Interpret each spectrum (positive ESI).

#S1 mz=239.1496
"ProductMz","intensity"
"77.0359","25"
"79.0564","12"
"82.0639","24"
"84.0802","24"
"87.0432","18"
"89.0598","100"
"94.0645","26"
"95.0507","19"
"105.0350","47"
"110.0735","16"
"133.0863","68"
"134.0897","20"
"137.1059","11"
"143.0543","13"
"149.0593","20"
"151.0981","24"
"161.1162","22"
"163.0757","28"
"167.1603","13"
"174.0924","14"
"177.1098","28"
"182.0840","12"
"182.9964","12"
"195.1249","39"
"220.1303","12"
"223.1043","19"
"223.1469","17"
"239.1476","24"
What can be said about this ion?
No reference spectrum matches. No formula scored well. Fragments with one fitting formula: 89.0598 C4H9O2+, 84.0802 C5H10N+. Often a marker: 89.0598 (polyethylene glycol unit), 84.0802 (lysine or pipecolate immonium); isomers are possible. Retention time: 2.6 min.

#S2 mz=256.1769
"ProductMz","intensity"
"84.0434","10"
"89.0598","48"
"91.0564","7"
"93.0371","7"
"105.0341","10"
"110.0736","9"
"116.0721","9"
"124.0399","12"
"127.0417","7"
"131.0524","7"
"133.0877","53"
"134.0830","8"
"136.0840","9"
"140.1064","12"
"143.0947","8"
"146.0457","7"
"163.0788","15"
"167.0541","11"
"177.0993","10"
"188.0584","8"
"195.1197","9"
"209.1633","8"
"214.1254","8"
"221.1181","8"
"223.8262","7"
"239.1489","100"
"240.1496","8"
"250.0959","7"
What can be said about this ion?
Best ion formula, uncertain: C10H26NO6+. Another ion of the same compound would help confirm this. Retention time: 2.6 min.
Peak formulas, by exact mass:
- 89.0598 C4H9O2+
- 105.0341 C7H5O+
- 239.1489 C10H23O6+ loss of NH3

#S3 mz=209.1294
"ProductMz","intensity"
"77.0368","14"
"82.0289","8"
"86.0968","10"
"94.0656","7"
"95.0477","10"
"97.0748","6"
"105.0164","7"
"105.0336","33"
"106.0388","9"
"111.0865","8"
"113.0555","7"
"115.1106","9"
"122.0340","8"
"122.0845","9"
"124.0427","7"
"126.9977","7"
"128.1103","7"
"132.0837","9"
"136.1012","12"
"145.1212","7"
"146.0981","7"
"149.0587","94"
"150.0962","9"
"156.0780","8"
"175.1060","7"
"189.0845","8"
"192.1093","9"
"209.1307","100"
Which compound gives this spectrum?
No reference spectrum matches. No formula scored well. Fragments with one fitting formula: 94.0656 C6H8N+, 86.0968 C5H12N+, 82.0289 C4H4NO+. Retention time: 2.6 min.

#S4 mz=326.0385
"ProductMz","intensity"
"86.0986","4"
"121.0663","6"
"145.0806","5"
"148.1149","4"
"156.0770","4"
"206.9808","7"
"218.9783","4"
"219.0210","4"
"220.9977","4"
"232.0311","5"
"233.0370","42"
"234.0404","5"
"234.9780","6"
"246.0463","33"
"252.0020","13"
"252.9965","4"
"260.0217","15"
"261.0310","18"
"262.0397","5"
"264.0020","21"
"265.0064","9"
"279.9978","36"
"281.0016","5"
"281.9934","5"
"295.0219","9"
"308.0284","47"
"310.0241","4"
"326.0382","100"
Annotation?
Likely Urothion, CSc1c(C(O)CO)sc2nc3nc(N)[nH]c(=O)c3nc12 (C11H11N5O3S2, [M+H]+). Class: Pteridines and derivatives. Retention time: 2.6 min.
Peak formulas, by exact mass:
- 233.0370 C9H7N5OS+•
- 246.0463 C10H8N5OS+ loss of CH4O2S
- 252.0020 C8H6N5OS2+ loss of C3H6O2
- 261.0310 C10H7N5O2S+•
- 262.0397 C10H8N5O2S+ loss of CH4OS
- 264.0020 C9H6N5OS2+ (*c1sc2nc3nc(N)[nH]c(=O)c3nc2c1SC)
- 279.9978 C9H6N5O2S2+ loss of C2H6O
- 295.0219 C10H9N5O2S2+•
- 308.0284 C11H10N5O2S2+ loss of H2O
- 326.0382 precursor
Structure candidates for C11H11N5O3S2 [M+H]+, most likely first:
- Urothion, CSc1c(C(O)CO)sc2nc3nc(N)[nH]c(=O)c3nc12, p=0.75
- other, p=0.25

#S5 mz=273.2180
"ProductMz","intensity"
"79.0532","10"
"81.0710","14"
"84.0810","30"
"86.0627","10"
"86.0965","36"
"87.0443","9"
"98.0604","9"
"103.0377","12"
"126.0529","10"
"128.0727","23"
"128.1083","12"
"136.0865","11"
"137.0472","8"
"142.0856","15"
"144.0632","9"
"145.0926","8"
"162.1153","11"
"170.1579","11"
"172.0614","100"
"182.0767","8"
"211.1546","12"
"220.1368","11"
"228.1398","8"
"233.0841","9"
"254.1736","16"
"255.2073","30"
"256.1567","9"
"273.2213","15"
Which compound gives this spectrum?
Best ion formula, uncertain: C14H29N2O3+. Retention time: 2.6 min.

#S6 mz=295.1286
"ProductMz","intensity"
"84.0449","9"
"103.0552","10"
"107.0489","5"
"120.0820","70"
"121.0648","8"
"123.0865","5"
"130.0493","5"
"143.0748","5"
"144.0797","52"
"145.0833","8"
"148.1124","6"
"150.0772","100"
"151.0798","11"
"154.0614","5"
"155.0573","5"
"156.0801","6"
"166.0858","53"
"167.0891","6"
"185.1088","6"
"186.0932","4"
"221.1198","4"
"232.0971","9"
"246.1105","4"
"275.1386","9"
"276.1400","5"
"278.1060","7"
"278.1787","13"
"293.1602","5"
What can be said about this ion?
[M+H]+ of C14H18N2O5; best candidate, uncertain: Glutamylphenylalanine, NC(CCC(=O)NC(Cc1ccccc1)C(=O)O)C(=O)O. Class: Carboxylic acids and derivatives. Retention time: 2.7 min.
Peak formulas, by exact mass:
- 84.0449 C4H6NO+
- 103.0552 C8H7+
- 107.0489 C7H7O+
- 120.0820 C8H10N+
- 121.0648 C8H9O+
- 130.0493 C5H8NO3+
- 148.1124 C10H14N+
- 150.0772 C5H12NO4+
- 185.1088 C12H13N2+
- 232.0971 C13H14NO3+ loss of CH5NO2
Structure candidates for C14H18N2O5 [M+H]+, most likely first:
- Glutamylphenylalanine, NC(CCC(=O)NC(Cc1ccccc1)C(=O)O)C(=O)O, p=0.57
- other, p=0.43

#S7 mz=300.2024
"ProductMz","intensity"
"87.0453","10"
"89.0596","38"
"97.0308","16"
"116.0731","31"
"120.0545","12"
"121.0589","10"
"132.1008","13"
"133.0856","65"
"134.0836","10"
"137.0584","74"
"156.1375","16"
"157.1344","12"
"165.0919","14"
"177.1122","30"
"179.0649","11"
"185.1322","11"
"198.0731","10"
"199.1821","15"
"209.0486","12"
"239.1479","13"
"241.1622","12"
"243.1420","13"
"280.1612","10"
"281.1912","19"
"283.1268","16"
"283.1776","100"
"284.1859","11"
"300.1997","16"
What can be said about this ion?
Ion formula C12H30NO7+; adduct and structure open. This scan alone may not settle the call. Retention time: 2.7 min.

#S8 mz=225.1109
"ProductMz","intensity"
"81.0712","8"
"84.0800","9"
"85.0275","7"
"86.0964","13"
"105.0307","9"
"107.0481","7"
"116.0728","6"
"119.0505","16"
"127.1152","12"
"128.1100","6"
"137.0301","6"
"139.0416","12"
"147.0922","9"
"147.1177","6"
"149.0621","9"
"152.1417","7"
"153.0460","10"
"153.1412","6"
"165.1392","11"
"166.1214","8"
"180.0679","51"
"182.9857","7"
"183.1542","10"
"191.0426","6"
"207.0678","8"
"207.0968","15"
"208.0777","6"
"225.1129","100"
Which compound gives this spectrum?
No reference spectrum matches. No formula scored well. Fragments with one fitting formula: 147.0922 C9H11N2+, 86.0964 C5H12N+. Often a marker: 86.0964 (leucine or isoleucine immonium); isomers are possible. Retention time: 2.7 min.

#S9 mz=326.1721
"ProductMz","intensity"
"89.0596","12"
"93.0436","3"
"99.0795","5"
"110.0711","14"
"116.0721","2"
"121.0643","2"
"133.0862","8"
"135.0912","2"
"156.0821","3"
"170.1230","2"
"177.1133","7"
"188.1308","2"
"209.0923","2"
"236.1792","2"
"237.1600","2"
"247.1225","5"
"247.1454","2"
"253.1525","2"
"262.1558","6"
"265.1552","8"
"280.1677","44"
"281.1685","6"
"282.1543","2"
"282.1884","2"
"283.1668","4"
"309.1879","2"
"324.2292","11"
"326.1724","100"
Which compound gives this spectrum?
Ion C15H24N3O5+, likely [M+H]+ of C15H23N3O5; structure open. Class: Carboxylic acids and derivatives. Retention time: 2.7 min.
Peak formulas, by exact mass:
- 89.0596 C4H9O2+
- 110.0711 C5H8N3+
- 133.0862 C6H13O3+
- 156.0821 C11H10N+
- 177.1133 C8H17O4+
- 209.0923 C10H13N2O3+
- 237.1600 C13H21N2O2+ loss of C2H3NO3
- 247.1225 C14H17NO3+•
- 247.1454 C14H19N2O2+ loss of CH5NO3
- 262.1558 C14H20N3O2+ loss of CH2O2 + H2O
- 265.1552 C14H21N2O3+ loss of CH3NO2
- 280.1677 C14H22N3O3+ loss of CH2O2
- 283.1668 C14H23N2O4+ loss of HNCO
- 326.1724 precursor

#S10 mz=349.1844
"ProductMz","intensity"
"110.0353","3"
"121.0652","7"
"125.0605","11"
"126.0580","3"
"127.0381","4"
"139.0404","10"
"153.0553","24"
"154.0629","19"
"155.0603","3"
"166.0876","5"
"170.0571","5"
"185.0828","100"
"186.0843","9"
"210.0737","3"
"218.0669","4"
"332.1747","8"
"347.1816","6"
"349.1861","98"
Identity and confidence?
Best ion formula, uncertain: C14H30NaO8+. Another ion of the same compound would help confirm this. Retention time: 2.7 min.

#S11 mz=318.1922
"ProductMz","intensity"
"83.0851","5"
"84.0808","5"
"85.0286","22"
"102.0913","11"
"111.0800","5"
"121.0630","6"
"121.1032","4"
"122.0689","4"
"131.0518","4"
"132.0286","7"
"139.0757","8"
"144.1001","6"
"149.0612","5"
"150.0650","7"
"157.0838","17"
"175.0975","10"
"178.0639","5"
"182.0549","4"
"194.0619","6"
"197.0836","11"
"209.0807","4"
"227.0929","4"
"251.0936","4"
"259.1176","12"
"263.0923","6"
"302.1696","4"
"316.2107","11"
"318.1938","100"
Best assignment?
Ion C15H28NO6+, likely [M+H]+ of C15H27NO6; structure open. Retention time: 2.7 min.

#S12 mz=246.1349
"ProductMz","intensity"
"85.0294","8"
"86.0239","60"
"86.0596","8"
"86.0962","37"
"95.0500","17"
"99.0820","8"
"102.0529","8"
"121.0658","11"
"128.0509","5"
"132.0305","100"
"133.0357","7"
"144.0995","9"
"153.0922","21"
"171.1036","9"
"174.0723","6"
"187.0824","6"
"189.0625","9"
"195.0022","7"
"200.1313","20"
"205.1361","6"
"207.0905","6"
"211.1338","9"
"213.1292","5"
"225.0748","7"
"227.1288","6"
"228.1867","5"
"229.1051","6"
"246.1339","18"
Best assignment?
Best ion formula, uncertain: C11H20NO5+. This scan alone may not settle the call. Retention time: 2.7 min.
Peak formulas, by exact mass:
- 85.0294 C4H5O2+
- 86.0239 C3H4NO2+
- 86.0596 C4H8NO+
- 86.0962 C5H12N+
- 95.0500 C6H7O+
- 121.0658 C8H9O+
- 128.0509 C9H6N+
- 132.0305 C4H6NO4+
- 153.0922 C9H13O2+ loss of C2H7NO3
- 246.1339 precursor

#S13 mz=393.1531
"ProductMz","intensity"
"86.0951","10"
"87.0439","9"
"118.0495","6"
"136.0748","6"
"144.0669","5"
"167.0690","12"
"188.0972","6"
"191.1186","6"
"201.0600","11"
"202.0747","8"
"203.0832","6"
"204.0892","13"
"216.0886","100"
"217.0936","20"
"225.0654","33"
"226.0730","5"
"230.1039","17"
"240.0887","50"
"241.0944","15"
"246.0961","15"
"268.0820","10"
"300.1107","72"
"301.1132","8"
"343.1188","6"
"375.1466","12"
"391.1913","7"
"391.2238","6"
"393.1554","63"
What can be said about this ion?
[M+H]+ of C16H20N6O6; best candidate, uncertain: COC(=O)NC(C(=O)OC)C(O)Cc1c(C)nc2n(C)c3nc[nH]c3c(=O)n12. Retention time: 2.7 min.
Peak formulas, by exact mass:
- 87.0439 C4H7O2+
- 118.0495 C4H8NO3+
- 144.0669 C6H10NO3+
- 191.1186 C11H15N2O+
- 203.0832 C11H11N2O2+
- 204.0892 C9H10N5O+
- 246.0961 C8H14N4O5+•
- 268.0820 C12H14NO6+
- 300.1107 C14H14N5O3+ loss of C2H7NO3
- 393.1554 precursor
Structure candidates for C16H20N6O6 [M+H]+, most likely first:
- COC(=O)NC(C(=O)OC)C(O)Cc1c(C)nc2n(C)c3nc[nH]c3c(=O)n12, p=0.62
- COC(=O)NC(CC(O)c1c(C)nc2n(C)c3nc[nH]c3c(=O)n12)C(=O)OC (in silico), p=0.03
- other, p=0.35

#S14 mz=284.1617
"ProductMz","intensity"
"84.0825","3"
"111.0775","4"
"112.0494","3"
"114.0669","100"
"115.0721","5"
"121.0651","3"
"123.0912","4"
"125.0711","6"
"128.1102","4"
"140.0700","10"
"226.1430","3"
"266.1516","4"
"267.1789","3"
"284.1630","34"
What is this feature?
Best ion formula, uncertain: C13H22N3O4+. Retention time: 2.8 min.
Peak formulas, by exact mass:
- 114.0669 C4H8N3O+
- 123.0912 C7H11N2+
- 125.0711 C6H9N2O+
- 284.1630 precursor

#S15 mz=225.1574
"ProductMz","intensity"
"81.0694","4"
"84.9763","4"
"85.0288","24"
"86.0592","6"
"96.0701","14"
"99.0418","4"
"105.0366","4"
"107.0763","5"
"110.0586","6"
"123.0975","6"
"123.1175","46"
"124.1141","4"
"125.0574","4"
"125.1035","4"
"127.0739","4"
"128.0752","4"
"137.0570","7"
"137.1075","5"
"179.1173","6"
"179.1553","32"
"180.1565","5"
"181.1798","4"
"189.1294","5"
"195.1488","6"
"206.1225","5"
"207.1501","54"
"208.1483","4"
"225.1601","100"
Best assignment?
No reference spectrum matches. No formula scored well. Fragments with one fitting formula: 81.0694 C6H9+. Retention time: 2.8 min.

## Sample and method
Source: Homo sapiens
MS platform: maXis
Recent antibiotic use: Never
Extract: ethanol extraction
Material: stool
Clinical group: rotavirus vaccine responder
Data set: CMI - UVA Fecal Metabolomics 10.11.2018
Tags: CMI, GNPS, Fecal, Metabolomics
MassIVE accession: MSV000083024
